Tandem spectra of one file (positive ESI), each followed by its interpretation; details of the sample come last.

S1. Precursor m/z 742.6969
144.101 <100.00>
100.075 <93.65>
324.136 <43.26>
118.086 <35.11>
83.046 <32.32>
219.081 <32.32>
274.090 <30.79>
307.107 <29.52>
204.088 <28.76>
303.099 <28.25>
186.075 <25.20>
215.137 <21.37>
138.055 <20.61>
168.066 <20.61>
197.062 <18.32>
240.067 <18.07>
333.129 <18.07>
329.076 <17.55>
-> By mass alone: 168.066 C8H10NO3+, 138.055 C7H8NO2+, 118.086 C5H12NO2+. Formula: undetermined. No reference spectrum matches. tR 99 s.

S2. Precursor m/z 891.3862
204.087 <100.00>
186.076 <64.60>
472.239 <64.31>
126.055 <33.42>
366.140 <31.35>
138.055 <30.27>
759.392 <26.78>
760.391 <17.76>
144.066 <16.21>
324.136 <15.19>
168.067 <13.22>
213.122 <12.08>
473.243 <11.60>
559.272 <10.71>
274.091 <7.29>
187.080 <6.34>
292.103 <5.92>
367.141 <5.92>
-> By mass alone: 138.055 C7H8NO2+, 126.055 C6H8NO2+. Formula: undetermined. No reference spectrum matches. tR 100 s.

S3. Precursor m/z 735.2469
324.138 <100.00>
307.112 <52.73>
274.091 <48.88>
204.088 <43.36>
100.075 <32.03> = C5H10NO+
325.141 <30.25>
175.086 <29.13> = C10H11N2O+
144.102 <26.86> = C7H14NO2+
106.064 <26.54> = C7H8N+
118.085 <25.07> = C5H12NO2+
368.126 <24.91>
174.056 <23.30>
168.064 <20.54> = C6H8N4O2+•
160.043 <19.42> = C6H10NO2S+
279.116 <18.60>
100.112 <18.44> = C6H14N+
303.096 <17.96>
138.054 <17.64> = C7H8NO2+
-> Best ion formula, uncertain: C32H43N6O10S2+. A better scan would help confirm this. (p = 0.87). tR 101 s.
Structure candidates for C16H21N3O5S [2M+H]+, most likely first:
CC1(C)SC(C(NC(=O)C(N)c2ccccc2)C(=O)O)NC1C(=O)O (0.30)
other (0.70)

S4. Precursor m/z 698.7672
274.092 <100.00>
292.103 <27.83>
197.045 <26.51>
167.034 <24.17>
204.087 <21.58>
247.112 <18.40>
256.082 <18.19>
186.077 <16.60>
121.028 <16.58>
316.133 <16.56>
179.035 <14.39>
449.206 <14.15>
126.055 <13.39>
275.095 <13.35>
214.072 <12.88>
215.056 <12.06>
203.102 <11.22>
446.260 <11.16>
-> By mass alone: 126.055 C6H8NO2+. Formula: undetermined. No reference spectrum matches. tR 102 s.

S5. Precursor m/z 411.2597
136.062 <100.00>
213.124 <78.37> = C10H17N2O3+
162.042 <60.69> = C8H6N2O2+•
281.099 <32.23> = C12H15N3O5+•
116.071 <24.43> = C5H10NO2+
247.108 <9.44>
171.150 <9.39> = C9H19N2O+
160.042 <6.58>
282.107 <6.26> = C12H16N3O5+
120.067 <5.58>
195.089 <5.49>
214.129 <4.36>
163.044 <3.99>
110.071 <3.86>
225.125 <3.68>
155.092 <3.59>
202.087 <3.41>
265.115 <3.41>
-> Composition C20H35N4O5+; not identified further. Likely class: Polypeptides. (p = 0.98). tR 102 s.

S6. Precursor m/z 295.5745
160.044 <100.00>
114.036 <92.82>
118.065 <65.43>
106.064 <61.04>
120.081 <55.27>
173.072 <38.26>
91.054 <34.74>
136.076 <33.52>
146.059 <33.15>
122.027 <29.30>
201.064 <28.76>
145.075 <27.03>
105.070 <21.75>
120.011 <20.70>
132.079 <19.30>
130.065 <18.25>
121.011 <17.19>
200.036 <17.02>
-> By mass alone: 91.054 C7H7+. Often a marker: 91.054 (benzyl or tropylium); isomers are possible. Formula: undetermined. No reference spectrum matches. tR 102 s.

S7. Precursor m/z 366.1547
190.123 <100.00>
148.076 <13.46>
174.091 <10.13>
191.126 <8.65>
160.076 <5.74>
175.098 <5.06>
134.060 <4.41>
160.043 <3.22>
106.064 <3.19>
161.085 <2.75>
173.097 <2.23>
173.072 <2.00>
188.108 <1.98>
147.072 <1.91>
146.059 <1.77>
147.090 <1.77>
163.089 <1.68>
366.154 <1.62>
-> Composition C18H24NO7+; not identified further. A better scan would help confirm this. tR 103 s.

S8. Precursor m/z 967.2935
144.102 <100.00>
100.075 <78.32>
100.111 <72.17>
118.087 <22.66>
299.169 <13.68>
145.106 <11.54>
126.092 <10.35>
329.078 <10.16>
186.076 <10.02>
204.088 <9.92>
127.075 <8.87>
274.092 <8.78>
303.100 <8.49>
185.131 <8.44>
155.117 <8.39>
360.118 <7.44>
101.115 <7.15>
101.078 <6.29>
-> By mass alone: 144.102 C7H14NO2+, 100.111 C6H14N+. Formula: undetermined. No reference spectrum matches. tR 104 s.

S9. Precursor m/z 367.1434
190.123 <100.00> = C12H16NO+
163.086 <87.26> = C9H11N2O+
106.064 <56.79> = C7H8N+
160.044 <54.49>
173.072 <47.22>
213.066 <40.65> = C12H9N2O2+
146.060 <37.11> = C9H8NO+
191.084 <33.81> = C7H15N2O2S+
201.066 <32.71> = C11H9N2O2+
259.071 <32.18> = C13H11N2O4+
114.037 <30.27> = C5H8NS+
191.126 <29.81>
333.093 <27.44>
174.092 <24.16>
178.135 <22.69> = C12H18O+•
110.071 <22.52> = C5H8N3+
174.058 <21.97> = C7H12NO2S+
118.065 <20.51> = C8H8N+
-> Best ion formula, uncertain: C16H23N4O4S+. (p = 0.58). tR 105 s.
Structure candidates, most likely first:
Ampicillin, CC1(C)SC2C(NC(=O)C(N)c3ccccc3)C(=O)N2C1C(=O)O as [M+NH4]+ (0.22)
CC1(C)SC(C(NC(=O)C(N)c2ccccc2)C(N)=O)NC1C(=O)O as [M+H]+ (in silico) (0.08)
other (0.70)

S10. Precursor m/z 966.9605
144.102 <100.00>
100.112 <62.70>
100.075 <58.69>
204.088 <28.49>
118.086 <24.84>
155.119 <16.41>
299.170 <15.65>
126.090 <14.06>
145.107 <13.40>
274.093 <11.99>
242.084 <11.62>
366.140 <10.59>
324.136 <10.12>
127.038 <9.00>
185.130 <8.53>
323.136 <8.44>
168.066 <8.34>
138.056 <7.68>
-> By mass alone: 168.066 C8H10NO3+, 144.102 C7H14NO2+, 118.086 C5H12NO2+, 100.112 C6H14N+. Formula: undetermined. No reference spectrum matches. tR 106 s.

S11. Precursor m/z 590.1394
201.066 <100.00>
241.030 <69.19>
333.089 <64.36>
106.065 <62.45> = C7H8N+
298.054 <46.24>
160.043 <42.77> = C6H10NO2S+
259.074 <38.53>
441.089 <31.59> = C17H21N4O6S2+
431.104 <31.03>
177.033 <30.83>
191.082 <30.83> = C10H11N2O2+
126.054 <29.30> = C6H8NO2+
274.090 <25.44>
132.081 <25.24> = C9H10N+
243.026 <24.66>
153.998 <24.48>
334.093 <24.28>
217.071 <23.32>
-> Likely formula C22H31N5O8S3 ([M+H]+, ion C22H32N5O8S3+). (p = 0.76). tR 106 s.
Structure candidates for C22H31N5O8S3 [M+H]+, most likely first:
CC1(C)SC(C(NC(=O)C(N)c2ccccc2)C(=O)NC(CSSCC(N)C(=O)O)C(=O)O)NC1C(=O)O (in silico) (0.21)
other (0.79)

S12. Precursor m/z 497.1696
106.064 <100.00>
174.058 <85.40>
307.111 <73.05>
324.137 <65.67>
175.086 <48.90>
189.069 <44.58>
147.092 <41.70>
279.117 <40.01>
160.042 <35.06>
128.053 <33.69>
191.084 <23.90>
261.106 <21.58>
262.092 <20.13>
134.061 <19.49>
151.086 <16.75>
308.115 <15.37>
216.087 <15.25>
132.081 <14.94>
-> Likely calcium adduct ion: CaC17H35N3O9S+. (p = 0.57). tR 107 s.

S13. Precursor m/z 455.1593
106.065 <100.00> = C7H8N+
160.043 <74.07> = C6H10NO2S+
261.087 <64.36>
333.089 <61.52> = C16H17N2O4S+
233.092 <48.32> = C12H13N2O3+
201.066 <47.12>
251.101 <45.92> = C12H15N2O4+
259.070 <44.58>
173.072 <44.36>
146.059 <41.53> = C9H8NO+
213.066 <38.53>
118.065 <30.98> = C8H8N+
174.056 <24.50>
191.081 <23.30> = C10H11N2O2+
114.036 <22.71> = C5H8NS+
205.098 <21.06> = C11H13N2O2+
243.075 <20.24>
278.114 <18.66> = C13H16N3O4+
-> Likely formula C19H26N4O7S ([M+H]+, ion C19H27N4O7S+). (p = 0.82). tR 107 s.
Structure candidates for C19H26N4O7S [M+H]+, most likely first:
CC1(C)SC(C(NC(=O)C(N)c2ccccc2)C(=O)NC(CO)C(=O)O)NC1C(=O)O (in silico) (0.15)
other (0.85)

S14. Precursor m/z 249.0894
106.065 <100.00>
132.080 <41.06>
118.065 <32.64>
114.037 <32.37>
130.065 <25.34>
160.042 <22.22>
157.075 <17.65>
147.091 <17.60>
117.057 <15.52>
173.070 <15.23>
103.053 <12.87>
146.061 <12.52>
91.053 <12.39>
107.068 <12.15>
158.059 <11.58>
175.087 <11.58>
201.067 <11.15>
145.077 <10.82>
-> By mass alone: 147.091 C9H11N2+, 132.080 C9H10N+, 130.065 C9H8N+, 118.065 C8H8N+, 106.065 C7H8N+, 103.053 C8H7+, 91.053 C7H7+. Often a marker: 130.065 (indole methylene); isomers are possible. Ranked ion formulas (unconfirmed): C12H14ClN4+ (72% of fragment height); C9H17N2O4S+ (67% of fragment height). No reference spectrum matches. tR 107 s.

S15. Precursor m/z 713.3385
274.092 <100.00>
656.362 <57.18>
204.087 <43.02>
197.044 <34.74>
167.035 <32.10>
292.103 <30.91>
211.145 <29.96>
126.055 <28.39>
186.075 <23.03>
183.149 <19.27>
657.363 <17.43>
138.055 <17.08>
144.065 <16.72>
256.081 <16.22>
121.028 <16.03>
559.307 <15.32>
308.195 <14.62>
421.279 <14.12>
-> By mass alone: 144.065 C6H10NO3+, 138.055 C7H8NO2+, 126.055 C6H8NO2+. Formula: undetermined. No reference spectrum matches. tR 107 s.

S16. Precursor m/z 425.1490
150.078 <100.00> = C8H10N2O+•
160.042 <36.38> = C6H10NO2S+
106.063 <32.54>
146.060 <30.69> = C9H8NO+
234.150 <27.25>
173.072 <24.87>
203.081 <24.34> = C11H11N2O2+
213.123 <23.01> = C10H17N2O3+
201.066 <22.09> = C11H9N2O2+
259.071 <20.76>
213.065 <16.53>
118.065 <16.14> = C8H8N+
116.070 <14.28> = C5H10NO2+
295.116 <14.28> = C15H19O6+
151.081 <13.89>
333.087 <13.62> = C11H17N4O6S+
164.070 <12.04> = C9H10NO2+
120.079 <11.64>
-> Likely formula C18H24N4O6S ([M+H]+, ion C18H25N4O6S+). (p = 0.83). tR 109 s.
Structure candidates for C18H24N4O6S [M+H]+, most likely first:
CC1(C)SC(C(NC(=O)C(N)c2ccccc2)C(=O)NCC(=O)O)NC1C(=O)O (in silico) (0.20)
other (0.80)

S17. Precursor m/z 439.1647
174.058 <100.00> = C7H12NO2S+
106.065 <91.11> = C7H8N+
128.052 <40.31> = C6H10NS+
307.111 <36.01> = C15H19N2O3S+
177.104 <31.27>
324.135 <26.46> = C18H18N3O3+
213.122 <26.29> = C10H17N2O3+
160.042 <25.83> = C6H10NO2S+
189.070 <25.34>
175.087 <24.34>
191.085 <19.03>
178.087 <18.71>
147.092 <17.44>
261.106 <15.16> = C14H17N2OS+
146.061 <13.53>
175.062 <12.19>
279.118 <11.35>
107.067 <10.50>
-> Likely formula C19H26N4O6S ([M+H]+, ion C19H27N4O6S+). Likely class: Carboxylic acids and derivatives. A better scan would help confirm this. (p = 0.83). tR 110 s.

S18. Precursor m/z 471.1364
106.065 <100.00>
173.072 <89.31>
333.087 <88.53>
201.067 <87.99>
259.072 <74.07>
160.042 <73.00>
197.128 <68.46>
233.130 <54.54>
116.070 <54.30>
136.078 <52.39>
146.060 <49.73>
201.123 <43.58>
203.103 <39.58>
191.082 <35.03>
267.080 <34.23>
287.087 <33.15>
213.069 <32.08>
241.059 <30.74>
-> By mass alone: 116.070 C5H10NO2+, 106.065 C7H8N+. Formula: undetermined. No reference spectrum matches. tR 111 s.

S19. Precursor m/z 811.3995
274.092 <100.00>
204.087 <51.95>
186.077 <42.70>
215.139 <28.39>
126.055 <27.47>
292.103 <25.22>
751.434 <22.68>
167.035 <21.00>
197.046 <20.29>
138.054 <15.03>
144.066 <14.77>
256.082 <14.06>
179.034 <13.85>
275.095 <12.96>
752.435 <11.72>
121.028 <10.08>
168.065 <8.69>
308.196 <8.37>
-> By mass alone: 144.066 C6H10NO3+, 126.055 C6H8NO2+. Formula: undetermined. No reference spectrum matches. tR 112 s.

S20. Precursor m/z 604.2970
227.103 <100.00> = C10H15N2O4+
326.170 <96.78> = C15H24N3O5+
261.123 <96.29> = C14H17N2O3+
233.129 <79.49> = C13H17N2O2+
136.075 <73.83> = C8H10NO+
197.129 <70.12>
489.232 <59.33> = C24H33N4O7+
169.133 <57.13> = C9H17N2O+
604.294 <55.22> = precursor
360.191 <32.64> = C19H26N3O4+
333.089 <30.37> = C10H15N5O8+•
441.234 <25.81> = C20H33N4O7+
327.172 <24.13>
106.064 <23.77> = C7H8N+
160.044 <23.41>
116.070 <22.45> = C5H10NO2+
342.183 <20.76> = C21H26O4+•
461.243 <19.92> = C28H33N2O4+
-> [M+H]+ of C29H41N5O9; probably beta-casochemotide-1, CC(C)C(NC(=O)C1CCCN1C(=O)C(N)Cc1ccc(O)cc1)C(=O)NC(CCC(=O)O)C(=O)N1CCCC1C(=O)O or a near isomer. Likely class: Polypeptides. (p = 0.71). tR 112 s.
Structure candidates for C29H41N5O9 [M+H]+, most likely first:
beta-casochemotide-1, CC(C)C(NC(=O)C1CCCN1C(=O)C(N)Cc1ccc(O)cc1)C(=O)NC(CCC(=O)O)C(=O)N1CCCC1C(=O)O (0.71)
other (0.29)

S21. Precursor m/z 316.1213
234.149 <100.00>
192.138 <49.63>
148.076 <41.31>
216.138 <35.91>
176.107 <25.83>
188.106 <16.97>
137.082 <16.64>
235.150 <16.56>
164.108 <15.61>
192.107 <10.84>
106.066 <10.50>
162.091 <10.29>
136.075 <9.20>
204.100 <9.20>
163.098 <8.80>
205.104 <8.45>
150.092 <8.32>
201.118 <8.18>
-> By mass alone: 136.075 C8H10NO+. Ranked ion formulas (unconfirmed): C14H22NO5S+ (67% of fragment height). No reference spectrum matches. tR 115 s.

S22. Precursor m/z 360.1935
120.080 <100.00> = C8H10N+
213.124 <69.68>
116.070 <40.65> = C5H10NO2+
217.135 <34.77>
200.139 <26.22> = C9H18N3O2+
106.065 <25.20> = C7H8N+
183.113 <24.89> = C9H15N2O2+
229.153 <24.89> = C11H21N2O3+
114.036 <17.68>
201.125 <15.91> = C12H15N3+•
160.043 <15.47>
110.070 <15.03> = C5H8N3+
141.103 <15.03> = C7H13N2O+
98.061 <13.99>
214.125 <13.99>
263.139 <13.40> = C14H19N2O3+
155.120 <12.82>
156.104 <12.52>
-> Best ion formula, uncertain: C19H26N3O4+. A better scan would help confirm this. (p = 0.72). tR 115 s.
Structure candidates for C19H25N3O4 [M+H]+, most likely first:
Phe-Pro-Pro, NC(Cc1ccccc1)C(=O)N1CCCC1C(=O)N1CCCC1C(=O)O (0.25)
Pro-Phe-Pro, O=C(NC(Cc1ccccc1)C(=O)N1CCCC1C(=O)O)C1CCCN1 (0.08)
other (0.67)

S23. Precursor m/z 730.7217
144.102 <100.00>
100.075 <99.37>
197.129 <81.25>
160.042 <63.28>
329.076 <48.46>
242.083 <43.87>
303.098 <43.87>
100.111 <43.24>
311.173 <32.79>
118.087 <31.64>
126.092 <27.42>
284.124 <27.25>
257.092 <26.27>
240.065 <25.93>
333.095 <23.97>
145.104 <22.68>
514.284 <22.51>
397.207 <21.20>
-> By mass alone: 144.102 C7H14NO2+, 126.092 C7H12NO+, 118.087 C5H12NO2+, 100.111 C6H14N+. Formula: undetermined. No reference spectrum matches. tR 116 s.

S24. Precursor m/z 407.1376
139.113 <100.00>
167.106 <82.42> = C10H15O2+
106.065 <77.44> = C7H8N+
140.070 <50.88> = C7H10NO2+
112.076 <40.41> = C6H10NO+
174.090 <32.08> = C11H12NO+
158.081 <31.42> = C7H12NO3+
213.065 <22.55>
160.041 <22.01>
130.049 <19.73> = C5H8NO3+
128.054 <18.25>
141.074 <16.91>
148.075 <16.77> = C9H10NO+
163.087 <16.77> = C9H11N2O+
242.139 <16.65> = C12H20NO4+
159.089 <16.52>
120.081 <15.84> = C8H10N+
168.111 <15.44>
-> Best ion formula, uncertain: C18H23N4O5S+. (p = 0.88). tR 117 s.

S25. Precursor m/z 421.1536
106.064 <100.00> = C7H8N+
177.102 <24.44> = C10H13N2O+
192.048 <20.53> = C10H10NOS+
160.042 <19.73> = C6H10NO2S+
174.056 <19.26>
350.117 <10.08> = C16H20N3O4S+
235.082 <8.85> = C10H11N4O3+
107.067 <8.03>
123.081 <7.97> = C8H11O+
254.157 <6.77>
187.079 <6.42> = C9H15O2S+
129.102 <6.20> = C6H13N2O+
114.037 <5.33> = C5H8NS+
84.080 <4.95> = C5H10N+
114.000 <4.90> = C4H4NOS+
164.052 <4.20> = C9H10NS+
189.124 <3.82>
211.071 <3.52>
-> [M+H]+ of C19H24N4O5S; a weak lead is CC(N)C(=O)NC(C(=O)NC1C(=O)N2C1SC(C)(C)C2C(=O)O)c1ccccc1 or something close to it. Likely class: Peptidomimetics. (p = 0.62). tR 118 s.
Structure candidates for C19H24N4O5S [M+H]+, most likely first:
CC(N)C(=O)NC(C(=O)NC1C(=O)N2C1SC(C)(C)C2C(=O)O)c1ccccc1 (0.62)
other (0.38)

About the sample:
Species: Mus musculus
Acquired on: impact
Genotype: ApoE knockout
Material: feces
Project: ApoE-Knockout Mice Hypoxia Antibiotics
Repository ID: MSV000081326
